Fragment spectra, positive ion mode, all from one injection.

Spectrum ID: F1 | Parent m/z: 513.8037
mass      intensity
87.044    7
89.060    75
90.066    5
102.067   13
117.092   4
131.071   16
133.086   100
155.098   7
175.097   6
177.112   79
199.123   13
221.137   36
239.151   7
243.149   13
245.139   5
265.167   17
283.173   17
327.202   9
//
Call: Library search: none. Formula: undetermined. Fragments with one fitting formula: 89.060 C4H9O2+, 87.044 C4H7O2+. Eluted at 209 s.

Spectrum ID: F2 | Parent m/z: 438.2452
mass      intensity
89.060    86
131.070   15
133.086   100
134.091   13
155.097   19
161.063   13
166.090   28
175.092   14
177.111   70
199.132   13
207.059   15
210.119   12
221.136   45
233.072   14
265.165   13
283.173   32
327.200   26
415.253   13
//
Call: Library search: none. Formula: undetermined. Fragments with one fitting formula: 89.060 C4H9O2+. Eluted at 219 s.

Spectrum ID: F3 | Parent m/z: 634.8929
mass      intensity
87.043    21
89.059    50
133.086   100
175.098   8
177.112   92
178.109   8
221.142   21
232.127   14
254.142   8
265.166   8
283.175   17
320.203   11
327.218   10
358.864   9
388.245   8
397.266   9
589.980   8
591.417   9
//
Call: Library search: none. Formula: undetermined. Fragments with one fitting formula: 89.059 C4H9O2+, 87.043 C4H7O2+. Eluted at 220 s.

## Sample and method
Species: Homo sapiens
Acquired on: maXis
Clinical group: healthy
Material: facial skin swab
Method: C18 reverse phase, ESI positive, maXis
Extract: ethanol-water 1:1
Title: Shiseido skin samples
Tags: skin, beauty products
MassIVE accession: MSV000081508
